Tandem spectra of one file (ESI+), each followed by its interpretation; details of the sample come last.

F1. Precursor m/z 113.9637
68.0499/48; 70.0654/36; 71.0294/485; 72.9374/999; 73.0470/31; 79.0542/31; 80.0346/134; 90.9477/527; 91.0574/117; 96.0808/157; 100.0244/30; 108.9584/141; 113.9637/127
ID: Likely iron adduct ion: FeC2H4NO+. Estimated probability 0.97. Observed at 163 s.

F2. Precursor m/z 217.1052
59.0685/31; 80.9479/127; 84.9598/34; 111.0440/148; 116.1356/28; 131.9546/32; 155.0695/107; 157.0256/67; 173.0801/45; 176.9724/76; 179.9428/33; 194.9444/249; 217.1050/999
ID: Ion formula probably C9H14N4NaO+. A better scan would help confirm this. Observed at 163 s.

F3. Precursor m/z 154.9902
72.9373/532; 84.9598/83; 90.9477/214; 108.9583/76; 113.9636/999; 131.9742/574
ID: Reads as inorganic or metal-containing ion. Estimated probability 0.80. Observed at 164 s.

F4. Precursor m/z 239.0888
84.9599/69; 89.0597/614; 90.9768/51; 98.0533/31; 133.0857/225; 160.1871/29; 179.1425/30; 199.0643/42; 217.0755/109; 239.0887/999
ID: C10H16NaO5+; most likely C10H16O5 as [M+Na]+. No structure assigned. A better scan would help confirm this. Estimated probability 0.70. Observed at 166 s.
Peaks:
- 239.0887 C10H16NaO5+ (precursor)
- 133.0857 C6H13O3+
- 89.0597 C4H9O2+

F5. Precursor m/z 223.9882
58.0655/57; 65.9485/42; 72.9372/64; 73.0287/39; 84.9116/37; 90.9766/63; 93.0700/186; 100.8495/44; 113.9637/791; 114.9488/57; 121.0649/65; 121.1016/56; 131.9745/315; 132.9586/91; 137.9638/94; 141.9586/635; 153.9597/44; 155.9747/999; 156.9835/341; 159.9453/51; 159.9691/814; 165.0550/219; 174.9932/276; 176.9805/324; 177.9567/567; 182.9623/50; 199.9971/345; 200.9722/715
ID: Reads as inorganic or metal-containing ion. Estimated probability 0.80. Observed at 166 s.

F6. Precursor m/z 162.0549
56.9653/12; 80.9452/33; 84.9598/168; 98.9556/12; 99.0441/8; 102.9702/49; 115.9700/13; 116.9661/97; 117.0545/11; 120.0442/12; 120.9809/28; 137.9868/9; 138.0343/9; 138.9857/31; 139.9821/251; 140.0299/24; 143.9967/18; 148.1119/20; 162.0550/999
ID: Likely magnesium adduct ion: MgC3H12N3OS+. Estimated probability 0.56. Observed at 166 s.

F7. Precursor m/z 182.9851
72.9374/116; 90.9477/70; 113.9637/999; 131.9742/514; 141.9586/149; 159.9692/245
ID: Reads as inorganic or metal-containing ion. Estimated probability 0.80. Observed at 167 s.

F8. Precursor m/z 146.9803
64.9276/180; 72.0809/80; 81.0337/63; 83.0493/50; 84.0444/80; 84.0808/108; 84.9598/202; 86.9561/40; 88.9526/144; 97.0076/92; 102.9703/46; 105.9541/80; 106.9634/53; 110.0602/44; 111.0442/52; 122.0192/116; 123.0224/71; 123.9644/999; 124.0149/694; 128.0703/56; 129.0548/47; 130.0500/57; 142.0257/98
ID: No confident formula. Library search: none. Observed at 167 s.

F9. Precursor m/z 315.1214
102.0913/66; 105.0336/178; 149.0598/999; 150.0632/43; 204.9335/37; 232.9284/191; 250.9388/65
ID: Small ions: 102.0913 C5H12NO+. Tentative formulas, best first: C18H19O5+ (42% of fragment height). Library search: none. Observed at 168 s.

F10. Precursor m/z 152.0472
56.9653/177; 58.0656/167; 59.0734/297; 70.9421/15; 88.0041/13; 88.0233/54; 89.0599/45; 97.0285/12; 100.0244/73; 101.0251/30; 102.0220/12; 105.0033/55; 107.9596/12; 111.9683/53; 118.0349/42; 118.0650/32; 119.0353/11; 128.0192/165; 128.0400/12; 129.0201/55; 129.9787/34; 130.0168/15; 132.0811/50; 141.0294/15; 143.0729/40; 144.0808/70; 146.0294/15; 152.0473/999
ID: Ion formula probably C6H11KNO+. This ion alone may not settle the call. Observed at 168 s.

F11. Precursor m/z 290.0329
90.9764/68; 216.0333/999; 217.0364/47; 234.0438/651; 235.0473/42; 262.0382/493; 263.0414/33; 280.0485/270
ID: Likely calcium adduct ion: CaC12H12NO5+. Estimated probability 0.55. Observed at 170 s.

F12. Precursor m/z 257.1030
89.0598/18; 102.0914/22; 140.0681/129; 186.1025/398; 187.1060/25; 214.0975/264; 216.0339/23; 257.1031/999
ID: Likely Lumiflavin, Cc1cc2nc3c(O)nc(=O)nc-3n(C)c2cc1C (C13H12N4O2, [M+H]+). Likely class: Pteridines and derivatives. Estimated probability 0.81. Observed at 170 s.
Peaks:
- 257.1031 C13H13N4O2+ (precursor)
- 214.0975 C12H12N3O+
- 186.1025 C11H12N3+
Chance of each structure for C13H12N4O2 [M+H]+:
- 0.81 Lumiflavin, Cc1cc2nc3c(O)nc(=O)nc-3n(C)c2cc1C
- 0.19 other

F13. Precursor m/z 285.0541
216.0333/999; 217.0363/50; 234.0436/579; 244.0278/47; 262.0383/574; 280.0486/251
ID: Likely calcium adduct ion: CaC13H13N2O3+. Estimated probability 0.75. Observed at 171 s.

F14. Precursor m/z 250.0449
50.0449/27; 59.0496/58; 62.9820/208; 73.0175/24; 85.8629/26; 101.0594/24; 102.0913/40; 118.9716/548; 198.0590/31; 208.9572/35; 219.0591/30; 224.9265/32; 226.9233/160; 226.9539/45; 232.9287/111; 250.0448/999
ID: Reads as inorganic or metal-containing ion. Estimated probability 0.80. Observed at 171 s.

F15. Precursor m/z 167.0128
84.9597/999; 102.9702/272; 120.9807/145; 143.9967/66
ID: Reads as inorganic or metal-containing ion. Estimated probability 0.80. Observed at 171 s.

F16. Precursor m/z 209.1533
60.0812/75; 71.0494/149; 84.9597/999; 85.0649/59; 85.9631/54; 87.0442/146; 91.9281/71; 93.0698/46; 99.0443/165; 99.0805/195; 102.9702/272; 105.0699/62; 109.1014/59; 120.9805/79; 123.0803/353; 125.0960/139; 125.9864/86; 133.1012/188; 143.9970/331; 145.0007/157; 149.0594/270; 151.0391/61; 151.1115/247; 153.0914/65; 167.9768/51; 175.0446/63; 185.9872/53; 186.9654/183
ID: C13H21O2+; most likely C13H20O2 as [M+H]+. No structure assigned. Some main peaks are unassigned, so the spectrum may be mixed. Observed at 172 s.

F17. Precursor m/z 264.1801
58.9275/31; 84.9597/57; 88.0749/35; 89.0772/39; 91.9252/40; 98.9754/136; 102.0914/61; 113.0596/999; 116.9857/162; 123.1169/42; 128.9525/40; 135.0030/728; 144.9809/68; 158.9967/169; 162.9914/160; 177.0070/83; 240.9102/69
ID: C12H26NO5+; most likely C12H22O5 as [M+NH4]+. No structure assigned. Some main peaks are unassigned, so the spectrum may be mixed. Observed at 174 s.

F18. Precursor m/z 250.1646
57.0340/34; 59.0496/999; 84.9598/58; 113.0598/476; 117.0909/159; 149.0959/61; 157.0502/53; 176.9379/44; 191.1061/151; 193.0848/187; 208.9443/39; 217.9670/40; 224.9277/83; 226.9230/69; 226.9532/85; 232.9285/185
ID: C11H24NO5+; most likely C11H20O5 as [M+NH4]+. No structure assigned. Estimated probability 0.82. Observed at 175 s.
Peaks:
- 149.0959 C10H13O+
- 117.0909 C6H13O2+
- 113.0598 C6H9O2+
- 59.0496 C3H7O+

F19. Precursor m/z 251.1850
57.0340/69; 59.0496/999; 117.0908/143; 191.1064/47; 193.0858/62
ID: Tentatively Tetrapropylene glycol, CC(O)COC(C)COC(C)COC(C)CO or a related isomer (C12H26O5, [M+H]+). Likely class: Organooxygen compounds. Estimated probability 0.51. Observed at 176 s.
Peaks:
- 117.0908 C6H13O2+
- 59.0496 C3H7O+
- 57.0340 C3H5O+
Chance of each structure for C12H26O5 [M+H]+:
- 0.32 Tetrapropylene glycol, CC(O)COC(C)COC(C)COC(C)CO
- 0.07 CC(O)COCC(C)OC(C)COCC(C)O
- 0.06 1-[2-[2-(2-hydroxypropoxy)propoxy]propoxy]propan-2-ol, CC(O)COCC(C)OCC(C)OCC(C)O
- 0.04 3-[3-[3-(3-hydroxypropoxy)propoxy]propoxy]propan-1-ol, OCCCOCCCOCCCOCCCO
- 0.51 other
